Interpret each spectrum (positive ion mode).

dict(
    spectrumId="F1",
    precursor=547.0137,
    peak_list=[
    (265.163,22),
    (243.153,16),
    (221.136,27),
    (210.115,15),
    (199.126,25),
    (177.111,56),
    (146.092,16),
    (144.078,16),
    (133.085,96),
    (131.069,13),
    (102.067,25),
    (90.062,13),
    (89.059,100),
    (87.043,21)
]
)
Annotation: Fragments with one fitting formula: 89.059 C4H9O2+, 87.043 C4H7O2+. Possible markers: 89.059 (polyethylene glycol unit). Observed at 230 s.

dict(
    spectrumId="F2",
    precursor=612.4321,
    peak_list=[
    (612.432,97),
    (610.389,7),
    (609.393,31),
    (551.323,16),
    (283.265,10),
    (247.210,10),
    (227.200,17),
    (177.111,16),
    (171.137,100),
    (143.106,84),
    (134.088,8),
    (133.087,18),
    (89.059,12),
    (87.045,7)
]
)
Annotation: Fragments with one fitting formula: 89.059 C4H9O2+, 87.045 C4H7O2+. Observed at 399 s.

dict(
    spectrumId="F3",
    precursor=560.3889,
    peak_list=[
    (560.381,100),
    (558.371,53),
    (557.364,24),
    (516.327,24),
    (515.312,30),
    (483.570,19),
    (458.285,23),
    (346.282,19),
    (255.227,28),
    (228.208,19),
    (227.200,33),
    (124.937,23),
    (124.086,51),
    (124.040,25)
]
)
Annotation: Fragments with one fitting formula: 124.040 C6H6NO2+. Observed at 584 s.

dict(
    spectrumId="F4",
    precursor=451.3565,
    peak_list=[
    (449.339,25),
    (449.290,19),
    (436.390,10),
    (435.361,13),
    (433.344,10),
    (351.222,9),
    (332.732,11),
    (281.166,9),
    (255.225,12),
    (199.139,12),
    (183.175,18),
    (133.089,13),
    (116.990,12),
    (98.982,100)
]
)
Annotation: Mass differences fit H2O to 433.344. Observed at 437 s.

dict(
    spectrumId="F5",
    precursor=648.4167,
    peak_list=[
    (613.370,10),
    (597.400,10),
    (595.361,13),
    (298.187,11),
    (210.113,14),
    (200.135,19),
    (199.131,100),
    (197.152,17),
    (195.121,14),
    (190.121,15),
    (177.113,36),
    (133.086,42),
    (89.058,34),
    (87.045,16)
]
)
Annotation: Tentative composition C29H62NO14+. Another ion of the same compound would help confirm this. (p = 0.70). Observed at 251 s.
Annotated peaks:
  210.113 = C11H16NO3+
  199.131 = C11H19O3+
  197.152 = C12H21O2+
  195.121 = C8H19O5+
  87.045 = C4H7O2+

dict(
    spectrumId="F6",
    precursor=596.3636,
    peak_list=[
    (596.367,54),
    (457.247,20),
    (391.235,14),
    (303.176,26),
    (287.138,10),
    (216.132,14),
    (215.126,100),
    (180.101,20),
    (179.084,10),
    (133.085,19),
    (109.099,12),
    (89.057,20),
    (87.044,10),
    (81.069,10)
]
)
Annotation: Fragments with one fitting formula: 87.044 C4H7O2+, 81.069 C6H9+. Observed at 285 s.

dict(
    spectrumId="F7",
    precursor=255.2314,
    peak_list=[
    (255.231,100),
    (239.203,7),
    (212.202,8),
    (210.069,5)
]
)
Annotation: Tentative composition C16H31O2+. A better scan would help confirm this. Observed at 566 s.

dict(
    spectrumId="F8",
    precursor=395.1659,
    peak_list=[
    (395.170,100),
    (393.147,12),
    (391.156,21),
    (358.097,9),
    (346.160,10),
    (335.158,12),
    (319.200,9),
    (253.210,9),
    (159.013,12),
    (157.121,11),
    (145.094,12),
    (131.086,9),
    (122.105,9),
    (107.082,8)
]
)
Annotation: Fragments with one fitting formula: 131.086 C10H11+. Observed at 310 s.

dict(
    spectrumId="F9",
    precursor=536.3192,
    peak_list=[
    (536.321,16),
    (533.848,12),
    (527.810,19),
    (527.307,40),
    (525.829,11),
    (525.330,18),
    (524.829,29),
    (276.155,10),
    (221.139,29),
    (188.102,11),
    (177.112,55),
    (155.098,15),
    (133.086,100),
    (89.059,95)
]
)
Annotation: Fragments with one fitting formula: 89.059 C4H9O2+. Possible markers: 89.059 (polyethylene glycol unit). Observed at 209 s.

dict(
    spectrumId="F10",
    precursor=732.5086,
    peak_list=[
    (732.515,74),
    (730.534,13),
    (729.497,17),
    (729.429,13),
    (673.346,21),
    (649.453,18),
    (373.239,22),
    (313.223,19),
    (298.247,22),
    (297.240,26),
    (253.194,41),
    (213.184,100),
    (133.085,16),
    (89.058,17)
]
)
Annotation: Unknown. Observed at 356 s.

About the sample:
Source: Homo sapiens
Acquired on: maXis
Study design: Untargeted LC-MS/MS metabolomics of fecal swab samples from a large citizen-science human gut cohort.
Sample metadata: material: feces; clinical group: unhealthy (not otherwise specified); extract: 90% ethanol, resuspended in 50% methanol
Project: AmericanGut3K dataset
Tags: Fecal
Accession: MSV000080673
